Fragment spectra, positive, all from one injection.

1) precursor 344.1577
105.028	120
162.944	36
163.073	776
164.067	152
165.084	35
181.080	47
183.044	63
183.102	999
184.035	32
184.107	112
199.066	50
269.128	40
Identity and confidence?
[M+H]+ of C20H22O5; best candidate, uncertain: Di(propylene glycol) dibenzoate, CC(COCC(C)OC(=O)c1ccccc1)OC(=O)c1ccccc1. What was isolated is the M+1 isotope of that ion. Estimated probability 0.56. It comes off at 84 s.

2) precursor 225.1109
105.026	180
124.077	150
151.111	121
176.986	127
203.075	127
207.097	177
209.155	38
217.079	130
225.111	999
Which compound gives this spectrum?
Neutral losses: C2H2O3 to 151.111. It comes off at 104 s.

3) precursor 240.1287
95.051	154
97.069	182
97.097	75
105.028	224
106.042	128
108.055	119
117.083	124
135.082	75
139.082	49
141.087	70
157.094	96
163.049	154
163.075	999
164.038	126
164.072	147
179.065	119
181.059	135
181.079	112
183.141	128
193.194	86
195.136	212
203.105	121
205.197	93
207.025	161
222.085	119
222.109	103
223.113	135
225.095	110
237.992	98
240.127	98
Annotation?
Best ion formula, uncertain: C13H19O4+. What was isolated is the M+1 isotope of that ion. It comes off at 150 s.

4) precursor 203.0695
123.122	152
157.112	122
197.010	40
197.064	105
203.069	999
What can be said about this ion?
Best ion formula, uncertain: C10H12NaO3+. This ion alone may not settle the call. It comes off at 206 s.

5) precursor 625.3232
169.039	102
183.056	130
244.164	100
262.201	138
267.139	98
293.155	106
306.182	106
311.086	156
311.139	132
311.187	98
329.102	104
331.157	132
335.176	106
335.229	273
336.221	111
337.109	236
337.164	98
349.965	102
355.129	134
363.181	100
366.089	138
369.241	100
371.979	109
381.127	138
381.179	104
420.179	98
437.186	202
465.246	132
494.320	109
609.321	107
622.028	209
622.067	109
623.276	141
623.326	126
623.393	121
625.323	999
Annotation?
Best ion formula, uncertain: C30H50NaO12+. This ion alone may not settle the call. It comes off at 316 s.

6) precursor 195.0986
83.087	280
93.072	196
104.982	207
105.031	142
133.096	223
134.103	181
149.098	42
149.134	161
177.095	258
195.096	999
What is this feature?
Small ions: 133.096 C5H13N2O2+, 93.072 C7H9+, 83.087 C6H11+. It comes off at 320 s.

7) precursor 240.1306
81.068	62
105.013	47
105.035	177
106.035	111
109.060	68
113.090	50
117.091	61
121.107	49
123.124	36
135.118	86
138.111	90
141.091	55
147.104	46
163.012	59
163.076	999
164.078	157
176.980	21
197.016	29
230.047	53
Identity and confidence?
C13H19O4+; most likely C13H18O4 as [M+H]+. No structure assigned. What was isolated is the M+1 isotope of that ion. Estimated probability 0.93. It comes off at 323 s.

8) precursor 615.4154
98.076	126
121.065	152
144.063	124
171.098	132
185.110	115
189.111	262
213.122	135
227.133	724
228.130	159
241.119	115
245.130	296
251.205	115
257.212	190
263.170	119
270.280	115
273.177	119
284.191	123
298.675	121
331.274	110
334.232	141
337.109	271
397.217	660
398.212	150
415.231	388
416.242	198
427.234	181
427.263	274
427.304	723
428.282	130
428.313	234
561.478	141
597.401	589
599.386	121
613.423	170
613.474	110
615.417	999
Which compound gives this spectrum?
Tentative formulas, best first: C34H55N4O6+ (score 0.08, explains 89%). It comes off at 440 s.

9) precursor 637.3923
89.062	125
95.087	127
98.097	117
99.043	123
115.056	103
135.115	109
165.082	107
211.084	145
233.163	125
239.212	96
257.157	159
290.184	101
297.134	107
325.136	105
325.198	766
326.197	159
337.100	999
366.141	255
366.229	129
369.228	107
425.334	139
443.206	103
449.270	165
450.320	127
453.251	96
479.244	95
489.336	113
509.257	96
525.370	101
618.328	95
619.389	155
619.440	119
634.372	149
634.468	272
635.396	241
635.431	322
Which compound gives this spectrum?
Small ions: 98.097 C6H12N+, 95.087 C7H11+. It comes off at 440 s.

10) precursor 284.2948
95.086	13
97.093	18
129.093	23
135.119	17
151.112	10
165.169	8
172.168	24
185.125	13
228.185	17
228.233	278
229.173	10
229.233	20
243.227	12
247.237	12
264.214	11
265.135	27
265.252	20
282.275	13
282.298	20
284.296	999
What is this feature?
C18H38NO+; most likely C18H37NO as [M+H]+. No structure assigned. Estimated probability 0.71. It comes off at 443 s.
Assigned peaks: m/z 284.296 C18H38NO+ (precursor); m/z 228.233 C14H30NO+ loss of C4H8; m/z 172.168 C10H22NO+; m/z 95.086 C7H11+

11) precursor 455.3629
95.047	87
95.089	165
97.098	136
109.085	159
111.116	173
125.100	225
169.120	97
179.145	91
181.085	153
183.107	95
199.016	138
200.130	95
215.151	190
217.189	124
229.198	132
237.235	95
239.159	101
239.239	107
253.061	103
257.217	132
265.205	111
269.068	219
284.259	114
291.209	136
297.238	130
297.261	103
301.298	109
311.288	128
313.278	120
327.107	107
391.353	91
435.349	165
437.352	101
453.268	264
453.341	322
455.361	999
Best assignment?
Neutral losses: H2O to 437.352. Small ions: 111.116 C8H15+. It comes off at 470 s.

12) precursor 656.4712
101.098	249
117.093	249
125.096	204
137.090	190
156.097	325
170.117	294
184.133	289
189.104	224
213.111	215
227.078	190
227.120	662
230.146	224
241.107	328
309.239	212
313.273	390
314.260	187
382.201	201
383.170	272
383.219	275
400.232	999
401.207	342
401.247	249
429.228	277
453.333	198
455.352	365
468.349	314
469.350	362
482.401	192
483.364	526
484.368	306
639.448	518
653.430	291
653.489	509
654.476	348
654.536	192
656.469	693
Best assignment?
Neutral losses: NH3 to 639.448. Small ions: 117.093 C6H13O2+, 101.098 C6H13O+. It comes off at 473 s.

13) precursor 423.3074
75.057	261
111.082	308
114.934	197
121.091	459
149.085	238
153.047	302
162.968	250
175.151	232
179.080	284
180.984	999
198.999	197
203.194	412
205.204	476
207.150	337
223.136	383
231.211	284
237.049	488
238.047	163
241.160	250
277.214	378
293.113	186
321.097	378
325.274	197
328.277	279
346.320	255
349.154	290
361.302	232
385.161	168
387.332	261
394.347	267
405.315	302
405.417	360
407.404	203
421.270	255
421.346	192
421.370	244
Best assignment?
Neutral losses: HCl to 387.332. Small ions: 111.082 C7H11O+. It comes off at 486 s.

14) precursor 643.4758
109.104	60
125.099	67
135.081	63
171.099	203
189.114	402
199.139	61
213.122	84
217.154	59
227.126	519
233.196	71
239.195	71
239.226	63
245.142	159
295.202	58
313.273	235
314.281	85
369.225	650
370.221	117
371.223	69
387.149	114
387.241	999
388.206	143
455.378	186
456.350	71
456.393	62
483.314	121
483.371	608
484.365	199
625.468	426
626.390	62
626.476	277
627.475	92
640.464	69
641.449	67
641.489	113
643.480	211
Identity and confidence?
Best ion formula, uncertain: C36H67O9+. It comes off at 498 s.
Assigned peaks: m/z 643.480 C36H67O9+ (precursor); m/z 625.468 C36H65O8+ loss of H2O; m/z 483.371 C28H51O6+; m/z 455.378 C27H51O5+; m/z 387.241 C20H35O7+; m/z 369.225 C20H33O6+; m/z 313.273 C19H37O3+; m/z 227.126 C12H19O4+; m/z 189.114 C9H17O4+; m/z 135.081 C9H11O+

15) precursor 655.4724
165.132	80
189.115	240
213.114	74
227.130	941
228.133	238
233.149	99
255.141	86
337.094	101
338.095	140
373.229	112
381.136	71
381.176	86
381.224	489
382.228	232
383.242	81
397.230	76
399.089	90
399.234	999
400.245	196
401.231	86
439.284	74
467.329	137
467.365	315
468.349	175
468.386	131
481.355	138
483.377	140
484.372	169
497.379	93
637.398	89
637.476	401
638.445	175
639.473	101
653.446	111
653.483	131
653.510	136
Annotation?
Neutral losses: NH3 to 638.445. It comes off at 515 s.

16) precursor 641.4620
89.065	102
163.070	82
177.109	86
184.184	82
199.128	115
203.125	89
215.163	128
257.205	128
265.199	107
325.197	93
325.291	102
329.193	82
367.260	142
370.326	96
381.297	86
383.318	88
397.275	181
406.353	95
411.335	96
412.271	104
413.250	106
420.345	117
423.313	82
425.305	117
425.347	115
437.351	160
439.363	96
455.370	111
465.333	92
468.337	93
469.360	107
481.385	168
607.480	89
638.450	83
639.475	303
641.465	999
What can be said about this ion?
Best ion formula, uncertain: C34H66NaO9+. This ion alone may not settle the call. It comes off at 523 s.

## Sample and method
Source: Homo sapiens
Instrument: maXis
Preparation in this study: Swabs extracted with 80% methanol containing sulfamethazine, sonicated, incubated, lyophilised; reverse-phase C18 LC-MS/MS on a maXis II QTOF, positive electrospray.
Treatment: decomposition of donor body outdoors
Material: skin swab
Extract: 80% methanol
Clinical group: deceased
Method: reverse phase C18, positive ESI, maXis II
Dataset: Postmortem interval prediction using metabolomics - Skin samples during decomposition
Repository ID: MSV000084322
